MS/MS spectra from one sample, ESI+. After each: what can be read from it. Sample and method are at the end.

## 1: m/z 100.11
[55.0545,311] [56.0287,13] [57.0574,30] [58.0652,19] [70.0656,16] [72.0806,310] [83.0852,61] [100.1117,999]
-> Low-mass fragments fit 83.0852 C6H11+, 72.0806 C4H10N+. Eluted at 1031 s.

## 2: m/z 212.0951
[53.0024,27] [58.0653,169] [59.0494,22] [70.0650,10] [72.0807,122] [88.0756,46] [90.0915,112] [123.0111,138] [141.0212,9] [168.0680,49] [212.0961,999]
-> Low-mass fragments fit 90.0915 C4H12NO+, 72.0807 C4H10N+, 58.0653 C3H8N+. Eluted at 1025 s.

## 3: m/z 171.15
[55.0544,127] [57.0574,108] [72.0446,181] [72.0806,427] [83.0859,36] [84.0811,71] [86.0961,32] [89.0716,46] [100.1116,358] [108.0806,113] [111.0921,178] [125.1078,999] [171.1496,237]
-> Low-mass fragments fit 125.1078 C7H13N2+, 100.1116 C6H14N+, 72.0806 C4H10N+. Eluted at 1017 s.

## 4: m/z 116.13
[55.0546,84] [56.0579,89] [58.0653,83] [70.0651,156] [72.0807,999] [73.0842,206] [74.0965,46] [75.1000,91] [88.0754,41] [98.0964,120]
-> Low-mass fragments fit 72.0807 C4H10N+, 58.0653 C3H8N+. Eluted at 1029 s.

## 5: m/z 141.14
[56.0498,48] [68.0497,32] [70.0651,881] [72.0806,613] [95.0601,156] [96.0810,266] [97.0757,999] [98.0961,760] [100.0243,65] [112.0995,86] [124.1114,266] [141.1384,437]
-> Low-mass fragments fit 98.0961 C6H12N+, 97.0757 C5H9N2+, 70.0651 C4H8N+. Eluted at 1026 s.

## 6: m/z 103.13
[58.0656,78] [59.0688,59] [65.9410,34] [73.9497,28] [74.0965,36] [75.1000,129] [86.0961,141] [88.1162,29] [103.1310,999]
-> Unassigned. Eluted at 1017 s.

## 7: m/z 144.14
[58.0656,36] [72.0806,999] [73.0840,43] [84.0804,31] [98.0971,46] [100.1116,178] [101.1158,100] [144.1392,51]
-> Low-mass fragments fit 72.0806 C4H10N+. Eluted at 1020 s.

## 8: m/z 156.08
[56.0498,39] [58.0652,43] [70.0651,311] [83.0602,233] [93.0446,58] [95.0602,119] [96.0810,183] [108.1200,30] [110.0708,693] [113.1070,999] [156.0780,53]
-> Unassigned. Eluted at 1016 s.

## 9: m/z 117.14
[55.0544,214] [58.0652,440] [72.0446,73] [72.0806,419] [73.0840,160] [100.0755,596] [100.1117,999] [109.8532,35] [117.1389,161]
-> Low-mass fragments fit 100.1117 C6H14N+, 72.0806 C4H10N+, 58.0652 C3H8N+. Eluted at 1017 s.

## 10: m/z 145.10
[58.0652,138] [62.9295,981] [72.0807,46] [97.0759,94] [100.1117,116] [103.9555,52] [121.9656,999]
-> No annotation. Eluted at 1032 s.

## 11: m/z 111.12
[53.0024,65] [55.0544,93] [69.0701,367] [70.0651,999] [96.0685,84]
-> Unknown. Eluted at 1023 s.

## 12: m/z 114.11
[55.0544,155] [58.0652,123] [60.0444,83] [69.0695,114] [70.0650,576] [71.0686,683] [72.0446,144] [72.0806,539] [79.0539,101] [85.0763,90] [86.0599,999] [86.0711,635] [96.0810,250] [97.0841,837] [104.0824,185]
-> Unknown. Eluted at 1024 s.

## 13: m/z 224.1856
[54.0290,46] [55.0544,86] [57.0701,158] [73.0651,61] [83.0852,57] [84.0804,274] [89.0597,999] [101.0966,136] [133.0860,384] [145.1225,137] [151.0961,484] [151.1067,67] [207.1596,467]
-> Unassigned. Eluted at 1019 s.

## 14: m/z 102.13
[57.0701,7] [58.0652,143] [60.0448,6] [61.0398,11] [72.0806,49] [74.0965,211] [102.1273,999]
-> Unknown. Eluted at 1016 s.

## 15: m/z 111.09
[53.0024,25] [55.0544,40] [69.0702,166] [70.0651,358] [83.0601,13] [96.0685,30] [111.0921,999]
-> Low-mass fragments fit 70.0651 C4H8N+, 69.0702 C5H9+, 55.0544 C4H7+. Eluted at 1018 s.

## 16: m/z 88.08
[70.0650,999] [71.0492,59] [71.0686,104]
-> Not annotated. Eluted at 1026 s.

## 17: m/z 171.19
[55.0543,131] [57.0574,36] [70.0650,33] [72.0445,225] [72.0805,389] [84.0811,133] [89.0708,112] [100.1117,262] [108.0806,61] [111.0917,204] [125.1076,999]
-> No confident match or formula. Eluted at 1028 s.

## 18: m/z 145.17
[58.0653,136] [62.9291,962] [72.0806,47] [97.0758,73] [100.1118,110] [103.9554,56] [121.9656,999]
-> Low-mass fragments fit 100.1118 C6H14N+, 58.0653 C3H8N+. Eluted at 1021 s.

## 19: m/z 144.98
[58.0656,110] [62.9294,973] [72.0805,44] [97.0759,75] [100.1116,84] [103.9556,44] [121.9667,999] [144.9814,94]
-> Likely inorganic or metal-containing ion. (p = 0.80). Eluted at 1018 s.

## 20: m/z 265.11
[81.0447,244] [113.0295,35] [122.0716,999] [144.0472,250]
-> Low-mass fragments fit 81.0447 C4H5N2+. Eluted at 1031 s.

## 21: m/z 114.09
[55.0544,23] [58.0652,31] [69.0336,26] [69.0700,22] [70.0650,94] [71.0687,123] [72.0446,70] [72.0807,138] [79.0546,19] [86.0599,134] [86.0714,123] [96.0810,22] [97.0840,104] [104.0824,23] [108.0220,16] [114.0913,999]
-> Low-mass fragments fit 86.0714 C3H8N3+, 86.0599 C4H8NO+, 72.0807 C4H10N+. Eluted at 1018 s.

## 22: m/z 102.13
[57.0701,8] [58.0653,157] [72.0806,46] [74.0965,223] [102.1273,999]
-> Not annotated. Eluted at 1032 s.

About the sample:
MS platform: Q Exactive
Preparation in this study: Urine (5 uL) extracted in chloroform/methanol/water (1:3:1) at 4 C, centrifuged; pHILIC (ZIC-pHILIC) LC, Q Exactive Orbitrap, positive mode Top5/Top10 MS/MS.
Run type: pooled QC
Method: pHILIC, Q Exactive, positive mode MS/MS
Title: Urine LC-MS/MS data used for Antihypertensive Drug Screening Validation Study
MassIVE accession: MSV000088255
